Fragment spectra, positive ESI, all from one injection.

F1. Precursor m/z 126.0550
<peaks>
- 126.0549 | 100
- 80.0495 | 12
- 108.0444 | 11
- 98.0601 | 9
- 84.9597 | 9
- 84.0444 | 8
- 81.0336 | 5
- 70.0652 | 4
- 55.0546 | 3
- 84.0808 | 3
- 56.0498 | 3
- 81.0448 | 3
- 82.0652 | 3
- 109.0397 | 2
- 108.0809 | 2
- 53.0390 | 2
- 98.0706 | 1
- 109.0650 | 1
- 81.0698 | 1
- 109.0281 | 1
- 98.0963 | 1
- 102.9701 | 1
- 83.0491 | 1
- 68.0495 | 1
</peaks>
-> Likely formula C6H7NO2 ([M+H]+, ion C6H8NO2+). Confidence 0.90. RT 0.8 min.
Peaks: m/z 126.0549 C6H8NO2+ (precursor); m/z 109.0281 C6H5O2+ loss of NH3; m/z 108.0444 C6H6NO+ loss of H2O; m/z 98.0601 C5H8NO+ loss of CO; m/z 84.0444 C4H6NO+ loss of C2H2O; m/z 83.0491 C5H7O+ loss of HNCO; m/z 82.0652 C5H8N+ loss of CO2; m/z 81.0336 C5H5O+ loss of CH3NO; m/z 80.0495 C5H6N+ loss of CH2O2; m/z 70.0652 C4H8N+ loss of C2O2; m/z 68.0495 C4H6N+ loss of C2H2O2; m/z 56.0498 C3H6N+ loss of C3H2O2; m/z 55.0546 C4H7+ loss of C2HNO2; m/z 53.0390 C4H5+ loss of C2H3NO2
Structure candidates for C6H7NO2 [M+H]+, most likely first: 4-Aminocatechol, Nc1ccc(O)c(O)c1 0.06; 3-aminobenzene-1,2-diol, Nc1cccc(O)c1O 0.03; 4-aminobenzene-1,3-diol, Nc1ccc(O)cc1O 0.03; something else 0.88

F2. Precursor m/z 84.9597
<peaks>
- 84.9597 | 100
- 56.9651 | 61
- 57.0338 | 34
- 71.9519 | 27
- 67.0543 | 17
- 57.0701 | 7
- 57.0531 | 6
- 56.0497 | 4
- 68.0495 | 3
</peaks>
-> Precursor loses CO to 56.9651. No formula scored well. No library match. RT 0.6 min.

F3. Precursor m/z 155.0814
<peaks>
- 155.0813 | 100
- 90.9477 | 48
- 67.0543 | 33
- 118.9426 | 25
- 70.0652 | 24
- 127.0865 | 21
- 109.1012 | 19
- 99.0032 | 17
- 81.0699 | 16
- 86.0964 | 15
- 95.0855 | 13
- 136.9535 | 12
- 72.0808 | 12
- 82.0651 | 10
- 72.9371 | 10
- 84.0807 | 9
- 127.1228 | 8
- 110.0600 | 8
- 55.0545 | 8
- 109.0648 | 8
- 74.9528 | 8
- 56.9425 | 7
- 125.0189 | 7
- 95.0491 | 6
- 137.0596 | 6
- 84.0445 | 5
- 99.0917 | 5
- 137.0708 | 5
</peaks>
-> The ion is C7H11N2O2+. RT 0.8 min.

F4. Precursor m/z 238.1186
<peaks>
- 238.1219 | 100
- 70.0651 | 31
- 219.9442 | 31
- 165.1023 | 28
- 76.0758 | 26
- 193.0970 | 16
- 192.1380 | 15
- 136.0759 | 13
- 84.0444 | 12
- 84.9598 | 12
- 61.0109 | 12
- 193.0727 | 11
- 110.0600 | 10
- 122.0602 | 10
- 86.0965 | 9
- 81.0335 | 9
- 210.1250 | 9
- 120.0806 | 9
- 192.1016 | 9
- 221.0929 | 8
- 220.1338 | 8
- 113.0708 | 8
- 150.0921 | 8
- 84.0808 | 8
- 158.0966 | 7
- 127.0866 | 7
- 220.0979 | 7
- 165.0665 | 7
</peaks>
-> Precursor loses NH3 to 221.0929, CO to 210.1250, CH3NO to 193.0970. Small ions: 165.1023 C9H13N2O+, 158.0966 C11H12N+, 136.0759 C8H10NO+, 127.0866 C6H11N2O+, 122.0602 C7H8NO+, 120.0806 C8H10N+, 113.0708 C5H9N2O+, 110.0600 C6H8NO+, 86.0965 C5H12N+, 84.0808 C5H10N+, 84.0444 C4H6NO+, 81.0335 C5H5O+, 76.0758 C3H10NO+, 70.0651 C4H8N+. Possible markers: 136.0759 (tyrosine immonium), 120.0806 (phenylalanine immonium), 86.0965 (leucine or isoleucine immonium). No formula scored well. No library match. RT 0.8 min.

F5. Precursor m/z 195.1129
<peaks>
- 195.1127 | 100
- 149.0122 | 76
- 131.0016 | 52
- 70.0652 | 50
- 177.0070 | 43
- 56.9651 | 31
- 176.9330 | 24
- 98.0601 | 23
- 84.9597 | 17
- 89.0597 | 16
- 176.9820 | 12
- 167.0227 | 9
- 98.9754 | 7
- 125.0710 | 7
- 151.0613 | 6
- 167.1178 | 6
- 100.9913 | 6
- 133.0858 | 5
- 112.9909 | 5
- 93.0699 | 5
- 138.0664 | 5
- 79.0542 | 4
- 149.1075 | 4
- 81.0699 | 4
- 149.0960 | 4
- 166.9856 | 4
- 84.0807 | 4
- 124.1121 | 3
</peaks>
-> Best ion formula, uncertain: C10H15N2O2+. RT 0.6 min.

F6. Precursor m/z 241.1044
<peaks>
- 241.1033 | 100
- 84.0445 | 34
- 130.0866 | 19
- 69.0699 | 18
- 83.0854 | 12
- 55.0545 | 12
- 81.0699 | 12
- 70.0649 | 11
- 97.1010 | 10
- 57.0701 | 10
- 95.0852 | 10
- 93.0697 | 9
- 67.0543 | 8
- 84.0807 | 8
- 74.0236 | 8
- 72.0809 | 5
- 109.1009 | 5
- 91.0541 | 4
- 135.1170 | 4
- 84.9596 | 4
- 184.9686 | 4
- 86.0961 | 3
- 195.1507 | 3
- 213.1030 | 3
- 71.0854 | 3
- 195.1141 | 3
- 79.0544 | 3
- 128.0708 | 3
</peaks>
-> Small ions: 109.1009 C8H13+, 97.1010 C7H13+, 95.0852 C7H11+, 91.0541 C7H7+, 86.0961 C5H12N+, 84.0807 C5H10N+, 84.0445 C4H6NO+, 83.0854 C6H11+, 81.0699 C6H9+, 79.0544 C6H7+, 74.0236 C2H4NO2+, 72.0809 C4H10N+, 71.0854 C5H11+, 70.0649 C4H8N+, 69.0699 C5H9+, 67.0543 C5H7+, 57.0701 C4H9+, 55.0545 C4H7+. Possible markers: 84.0807 (lysine or pipecolate immonium), 84.0445 (glutamate or glutamine fragment), 70.0649 (proline immonium). No formula scored well. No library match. RT 1.0 min.

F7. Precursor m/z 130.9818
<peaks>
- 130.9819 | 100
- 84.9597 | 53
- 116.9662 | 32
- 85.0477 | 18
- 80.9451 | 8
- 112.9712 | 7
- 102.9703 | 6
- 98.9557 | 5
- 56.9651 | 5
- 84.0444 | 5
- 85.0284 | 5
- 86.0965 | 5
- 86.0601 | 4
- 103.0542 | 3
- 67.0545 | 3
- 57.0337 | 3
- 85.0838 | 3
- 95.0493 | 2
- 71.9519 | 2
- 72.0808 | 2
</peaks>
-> Precursor loses H2O to 112.9712, CH4O to 98.9557. No formula scored well. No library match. RT 0.9 min.

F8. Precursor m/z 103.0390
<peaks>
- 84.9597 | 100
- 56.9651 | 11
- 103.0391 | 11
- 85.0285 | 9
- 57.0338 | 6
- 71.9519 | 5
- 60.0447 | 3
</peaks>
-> Likely formula C4H6O3 ([M+H]+, ion C4H7O3+). Much of the strong signal is not assigned to this ion. RT 1.0 min.

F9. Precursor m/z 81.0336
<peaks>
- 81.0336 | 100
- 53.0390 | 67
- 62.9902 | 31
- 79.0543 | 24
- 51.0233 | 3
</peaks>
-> The ion is C5H5O+. A better scan would help confirm this. Confidence 0.95. RT 1.0 min.
Peaks: m/z 81.0336 C5H5O+ (precursor); m/z 53.0390 C4H5+ loss of CO; m/z 51.0233 C4H3+ loss of CH2O

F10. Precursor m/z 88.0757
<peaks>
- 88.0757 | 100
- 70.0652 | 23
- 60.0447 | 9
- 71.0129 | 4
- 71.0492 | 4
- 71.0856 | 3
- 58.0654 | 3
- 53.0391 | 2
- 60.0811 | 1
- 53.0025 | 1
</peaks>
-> Likely formula C4H9NO ([M+H]+, ion C4H10NO+). A better scan would help confirm this. Confidence 0.91. RT 0.7 min.
Peaks: m/z 88.0757 C4H10NO+ (precursor); m/z 71.0492 C4H7O+ loss of NH3; m/z 70.0652 C4H8N+ loss of H2O; m/z 60.0811 C3H10N+ loss of CO; m/z 60.0447 C2H6NO+ loss of C2H4; m/z 58.0654 C3H8N+ loss of CH2O; m/z 53.0391 C4H5+ loss of H2O + NH3
Structure candidates for C4H9NO [M+H]+, most likely first: 2-(1-Aziridinyl)ethanol, OCCN1CC1 0.08; pyrrolidin-3-ol, OC1CCNC1 0.04; something else 0.88

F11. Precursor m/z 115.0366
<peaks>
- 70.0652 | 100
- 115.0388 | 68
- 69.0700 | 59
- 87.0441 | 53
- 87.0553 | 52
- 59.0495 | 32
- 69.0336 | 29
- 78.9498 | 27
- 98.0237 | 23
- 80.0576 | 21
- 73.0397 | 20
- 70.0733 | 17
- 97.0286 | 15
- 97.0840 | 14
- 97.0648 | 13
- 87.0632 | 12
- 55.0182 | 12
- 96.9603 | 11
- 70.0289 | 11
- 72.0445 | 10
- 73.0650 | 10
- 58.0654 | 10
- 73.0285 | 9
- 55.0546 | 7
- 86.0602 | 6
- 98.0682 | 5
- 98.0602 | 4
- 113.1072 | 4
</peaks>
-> Small ions: 73.0397 C2H5N2O+, 73.0285 C3H5O2+, 70.0289 C3H4NO+, 59.0495 C3H7O+. No formula scored well. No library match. RT 0.8 min.

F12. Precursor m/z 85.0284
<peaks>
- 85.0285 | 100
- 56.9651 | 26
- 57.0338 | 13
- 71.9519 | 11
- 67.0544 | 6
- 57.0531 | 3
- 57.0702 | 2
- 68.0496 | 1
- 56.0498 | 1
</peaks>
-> Likely formula C4H4O2 ([M+H]+, ion C4H5O2+). RT 1.0 min.

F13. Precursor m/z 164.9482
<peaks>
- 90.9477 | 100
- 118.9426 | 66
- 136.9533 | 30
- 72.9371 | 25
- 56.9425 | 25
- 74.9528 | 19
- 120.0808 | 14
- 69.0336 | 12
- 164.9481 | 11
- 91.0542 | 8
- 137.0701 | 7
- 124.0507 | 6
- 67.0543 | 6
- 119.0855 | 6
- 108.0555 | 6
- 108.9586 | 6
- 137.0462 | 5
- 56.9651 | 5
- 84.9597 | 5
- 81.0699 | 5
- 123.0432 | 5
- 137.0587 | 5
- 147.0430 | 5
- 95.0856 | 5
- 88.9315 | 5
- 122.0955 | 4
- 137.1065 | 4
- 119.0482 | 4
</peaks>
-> Likely inorganic or metal-containing ion. Confidence 0.80. RT 1.0 min.

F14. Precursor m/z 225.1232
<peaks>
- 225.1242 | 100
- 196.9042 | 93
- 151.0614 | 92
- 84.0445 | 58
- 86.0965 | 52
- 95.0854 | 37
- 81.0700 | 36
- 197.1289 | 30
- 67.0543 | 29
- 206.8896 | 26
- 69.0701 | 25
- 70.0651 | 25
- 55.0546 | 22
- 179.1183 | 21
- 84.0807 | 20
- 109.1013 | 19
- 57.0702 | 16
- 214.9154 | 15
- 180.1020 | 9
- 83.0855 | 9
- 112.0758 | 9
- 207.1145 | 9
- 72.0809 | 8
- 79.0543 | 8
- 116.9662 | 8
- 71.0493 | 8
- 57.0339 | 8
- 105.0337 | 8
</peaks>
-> Best ion formula, uncertain: C11H17N2O3+. Confidence 0.76. RT 0.8 min.
Peaks: m/z 225.1242 C11H17N2O3+ (precursor); m/z 197.1289 C10H17N2O2+ loss of CO; m/z 180.1020 C10H14NO2+ loss of CH3NO; m/z 179.1183 C10H15N2O+ loss of CH2O2; m/z 112.0758 C6H10NO+ loss of C5H7NO2; m/z 109.1013 C8H13+ loss of C3H4N2O3; m/z 105.0337 C7H5O+ loss of C4H12N2O2; m/z 95.0854 C7H11+ loss of C4H6N2O3; m/z 86.0965 C5H12N+ loss of C6H5NO3; m/z 84.0807 C5H10N+ loss of C6H7NO3; m/z 84.0445 C4H6NO+ loss of C7H11NO2; m/z 83.0855 C6H11+ loss of C5H6N2O3; m/z 81.0700 C6H9+ loss of C5H8N2O3; m/z 79.0543 C6H7+ loss of C5H10N2O3; m/z 72.0809 C4H10N+ loss of C7H7NO3; m/z 71.0493 C4H7O+ loss of C7H10N2O2; m/z 70.0651 C4H8N+ loss of C7H9NO3; m/z 69.0701 C5H9+ loss of C6H8N2O3; m/z 67.0543 C5H7+ loss of C6H10N2O3; m/z 57.0702 C4H9+ loss of C7H8N2O3; m/z 57.0339 C3H5O+ loss of C8H12N2O2; m/z 55.0546 C4H7+ loss of C7H10N2O3

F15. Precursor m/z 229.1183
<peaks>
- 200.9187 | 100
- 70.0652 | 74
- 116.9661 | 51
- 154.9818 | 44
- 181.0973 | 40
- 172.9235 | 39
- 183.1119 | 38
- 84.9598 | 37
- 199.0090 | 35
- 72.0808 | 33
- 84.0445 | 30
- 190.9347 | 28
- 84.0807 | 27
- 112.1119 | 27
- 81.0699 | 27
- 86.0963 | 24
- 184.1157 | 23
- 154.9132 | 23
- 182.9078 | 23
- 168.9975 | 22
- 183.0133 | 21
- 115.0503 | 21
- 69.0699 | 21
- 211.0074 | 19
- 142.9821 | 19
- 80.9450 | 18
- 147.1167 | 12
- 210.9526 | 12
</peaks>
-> Best ion formula, uncertain: C10H17N2O4+. RT 0.8 min.

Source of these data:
MS platform: Q Exactive
Study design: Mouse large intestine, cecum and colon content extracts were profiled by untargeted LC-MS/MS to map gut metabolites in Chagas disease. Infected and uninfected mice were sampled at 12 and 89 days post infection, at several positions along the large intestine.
Run type: blank
Method: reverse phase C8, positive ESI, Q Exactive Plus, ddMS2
Title: Mice GIMap Large-Intestine Positive
